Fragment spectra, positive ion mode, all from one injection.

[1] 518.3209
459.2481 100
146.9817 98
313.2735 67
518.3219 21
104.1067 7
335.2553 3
A weak lead: LPC 16:0, C24H50NO7P, [M+Na]+. (p = 0.64). Observed at 7.3 min.
Peaks:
- 104.1067 = C5H14NO+
- 146.9817 = C2H5NaO4P+
- 313.2735 = C19H37O3+
- 459.2481 = C21H41NaO7P+ (loss of C3H9N)
- 518.3219 = C24H50NNaO7P+ (precursor)

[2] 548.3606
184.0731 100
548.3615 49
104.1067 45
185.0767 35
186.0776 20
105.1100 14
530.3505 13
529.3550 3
A weak lead: LPC 20:3, C28H52NO7P, [M+H]+. What was isolated is the M+2 isotope of that ion. (p = 0.64). Observed at 7.3 min.

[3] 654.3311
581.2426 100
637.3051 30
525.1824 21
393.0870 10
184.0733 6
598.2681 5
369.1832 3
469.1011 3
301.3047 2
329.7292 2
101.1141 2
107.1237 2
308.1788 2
Tentative composition C33H54NO8P2+. (p = 0.58). Observed at 7.8 min.
Peaks:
- 184.0733 = C5H15NO4P+
- 393.0870 = C15H23O8P2+
- 581.2426 = C29H43O8P2+ (loss of C4H11N)
- 598.2681 = C29H46NO8P2+ (loss of C4H8)
- 637.3051 = C33H51O8P2+ (loss of NH3)
Structure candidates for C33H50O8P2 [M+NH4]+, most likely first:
- CC(C)(C)c1ccc(OP2(=O)OCC3(CO2)COP(=O)(Oc2ccc(C(C)(C)C)cc2C(C)(C)C)OC3)c(C(C)(C)C)c1, p=0.33
- other, p=0.67

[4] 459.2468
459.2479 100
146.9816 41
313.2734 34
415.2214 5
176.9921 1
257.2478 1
[M+Na]+ of C21H41O7P; a weak lead is C=COP(=O)(O)OCC(O)COC(=O)CCCCCCCCCCCCCCC or something close to it. Likely class: Glycerophospholipids. (p = 0.51). Observed at 7.5 min.
Peaks:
- 146.9816 = C2H5NaO4P+
- 313.2734 = C19H37O3+ (loss of C2H4NaO4P)
- 415.2214 = C19H37NaO6P+ (loss of C2H4O)
- 459.2479 = C21H41NaO7P+ (precursor)
Structure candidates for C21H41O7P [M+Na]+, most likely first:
- C=COP(=O)(O)OCC(O)COC(=O)CCCCCCCCCCCCCCC, p=0.25
- CCCCCCCCCCCCCCCC(=O)OCC(O)COP1(=O)OCCO1 (in silico), p=0.10
- other, p=0.65

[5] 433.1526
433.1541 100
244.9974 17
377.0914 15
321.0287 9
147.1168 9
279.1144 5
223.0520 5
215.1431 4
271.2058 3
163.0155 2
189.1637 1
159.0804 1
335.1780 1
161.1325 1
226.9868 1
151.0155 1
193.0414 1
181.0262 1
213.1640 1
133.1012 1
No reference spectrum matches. Ranked ion formulas (unconfirmed): C24H27NaO4P+ (100% of fragment height). Losses from the precursor: C4H8 to 377.0914. Fragments with one fitting formula: 161.1325 C12H17+, 147.1168 C11H15+. Observed at 7.5 min.

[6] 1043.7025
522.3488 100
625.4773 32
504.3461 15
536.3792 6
The ion is C52H105N2O14P2+. This ion alone may not settle the call. Much of the strong signal is not assigned to this ion. Observed at 7.8 min.

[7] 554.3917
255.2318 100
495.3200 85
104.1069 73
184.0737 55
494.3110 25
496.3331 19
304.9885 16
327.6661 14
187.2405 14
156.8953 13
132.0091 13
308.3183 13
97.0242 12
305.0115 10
Tentative composition C26H57N3O7P+. A better scan would help confirm this. (p = 0.71). Observed at 7.6 min.
Peaks:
- 104.1069 = C5H14NO+
- 184.0737 = C5H15NO4P+
- 255.2318 = C16H31O2+
- 495.3200 = C23H48N2O7P+ (loss of C3H9N)

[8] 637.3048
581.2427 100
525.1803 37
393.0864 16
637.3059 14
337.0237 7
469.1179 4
Tentative composition C33H51O8P2+. This ion alone may not settle the call. (p = 0.54). Observed at 8.1 min.
Peaks:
- 337.0237 = C11H15O8P2+
- 393.0864 = C15H23O8P2+
- 469.1179 = C21H27O8P2+ (loss of C12H24)
- 525.1803 = C25H35O8P2+ (loss of C8H16)
- 581.2427 = C29H43O8P2+ (loss of C4H8)
- 637.3059 = C33H51O8P2+ (precursor)

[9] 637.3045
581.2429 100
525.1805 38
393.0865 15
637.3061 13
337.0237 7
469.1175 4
Tentative composition C33H51O8P2+. This ion alone may not settle the call. (p = 0.71). Observed at 7.9 min.
Peaks:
- 337.0237 = C11H15O8P2+
- 393.0865 = C15H23O8P2+
- 469.1175 = C21H27O8P2+ (loss of C12H24)
- 525.1805 = C25H35O8P2+ (loss of C8H16)
- 581.2429 = C29H43O8P2+ (loss of C4H8)
- 637.3061 = C33H51O8P2+ (precursor)

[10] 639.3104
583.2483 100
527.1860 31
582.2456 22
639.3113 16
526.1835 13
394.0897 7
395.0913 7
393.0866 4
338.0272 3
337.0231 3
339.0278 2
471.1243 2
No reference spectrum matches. Ranked ion formulas (unconfirmed): C31H47N2O12+ (68% of fragment height). Losses from the precursor: C4H8 to 583.2483. Observed at 8.0 min.

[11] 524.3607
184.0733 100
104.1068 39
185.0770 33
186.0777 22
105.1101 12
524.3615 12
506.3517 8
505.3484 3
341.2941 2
The ion is C26H53NO7P+. Likely class: Glycerophospholipids. What was isolated is the M+2 isotope of that ion. (p = 0.97). Observed at 7.7 min.

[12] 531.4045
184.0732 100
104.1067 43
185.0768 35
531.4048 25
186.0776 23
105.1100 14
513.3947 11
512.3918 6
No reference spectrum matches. No confident formula. Losses from the precursor: H2O to 513.3947. Fragments with one fitting formula: 104.1067 C5H14NO+. Often a marker: 104.1067 (choline); isomers are possible. Observed at 7.6 min.

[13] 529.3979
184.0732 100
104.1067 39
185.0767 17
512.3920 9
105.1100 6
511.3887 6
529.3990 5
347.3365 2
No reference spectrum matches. Ranked ion formulas (unconfirmed): C25H58N2O7P+ (88% of fragment height). Fragments with one fitting formula: 104.1067 C5H14NO+. Often a marker: 104.1067 (choline); isomers are possible. Observed at 7.7 min.

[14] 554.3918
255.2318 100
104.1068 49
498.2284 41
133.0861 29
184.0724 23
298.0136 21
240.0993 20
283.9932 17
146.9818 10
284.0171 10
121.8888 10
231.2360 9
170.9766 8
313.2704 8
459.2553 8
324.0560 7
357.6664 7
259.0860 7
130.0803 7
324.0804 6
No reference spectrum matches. No confident formula. Fragments with one fitting formula: 133.0861 C6H13O3+, 104.1068 C5H14NO+. Often a marker: 133.0861 (polyethylene glycol unit), 104.1068 (choline); isomers are possible. Observed at 7.2 min.

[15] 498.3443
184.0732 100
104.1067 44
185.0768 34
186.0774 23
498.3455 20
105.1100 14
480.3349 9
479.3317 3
Tentative composition C24H51NO7P+. What was isolated is the M+2 isotope of that ion. (p = 0.83). Observed at 7.6 min.

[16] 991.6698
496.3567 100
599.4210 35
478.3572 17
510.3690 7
The ion is C48H101N2O14P2+. A better scan would help confirm this. (p = 0.96). Observed at 7.5 min.
Peaks:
- 510.3690 = C29H53NO4P+
- 599.4210 = C30H65O7P2+

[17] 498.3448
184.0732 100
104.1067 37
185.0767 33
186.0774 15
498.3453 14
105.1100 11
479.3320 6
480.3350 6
The ion is C24H51NO7P+. Likely class: Glycerophospholipids. What was isolated is the M+2 isotope of that ion. (p = 0.91). Observed at 7.4 min.

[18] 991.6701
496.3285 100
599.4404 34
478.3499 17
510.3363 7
The ion is C48H101N2O14P2+. A better scan would help confirm this. (p = 0.97). Observed at 7.6 min.
Peaks:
- 510.3363 = C35H44NO2+
- 599.4404 = C29H64N2O8P+

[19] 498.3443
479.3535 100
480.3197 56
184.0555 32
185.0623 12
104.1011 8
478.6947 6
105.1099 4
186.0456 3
Tentative composition C24H51NO7P+. What was isolated is the M+2 isotope of that ion. Observed at 7.6 min.

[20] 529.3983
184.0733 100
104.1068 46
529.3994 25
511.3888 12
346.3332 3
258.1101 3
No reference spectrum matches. Ranked ion formulas (unconfirmed): C32H53N2O4+ (89% of fragment height); C25H58N2O7P+ (100% of fragment height). The first would be C32H52N2O4 as [M+H]+. Assuming C32H53N2O4+: assigned ions: 511.3888 C32H51N2O3+, 104.1068 C5H14NO+. Losses from the precursor: H2O to 511.3888. Observed at 8.0 min.

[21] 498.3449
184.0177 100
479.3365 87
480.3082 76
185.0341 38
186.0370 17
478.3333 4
Tentative composition C24H51NO7P+. What was isolated is the M+2 isotope of that ion. (p = 0.61). Observed at 7.2 min.

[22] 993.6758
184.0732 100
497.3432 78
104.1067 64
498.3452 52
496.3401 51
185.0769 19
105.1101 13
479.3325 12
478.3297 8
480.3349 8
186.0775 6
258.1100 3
The ion is C48H101N2O14P2+. What was isolated is the M+2 isotope of that ion. (p = 0.92). Observed at 7.5 min.

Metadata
Source: Homo sapiens
MS platform: LTQ Velos ETD
Study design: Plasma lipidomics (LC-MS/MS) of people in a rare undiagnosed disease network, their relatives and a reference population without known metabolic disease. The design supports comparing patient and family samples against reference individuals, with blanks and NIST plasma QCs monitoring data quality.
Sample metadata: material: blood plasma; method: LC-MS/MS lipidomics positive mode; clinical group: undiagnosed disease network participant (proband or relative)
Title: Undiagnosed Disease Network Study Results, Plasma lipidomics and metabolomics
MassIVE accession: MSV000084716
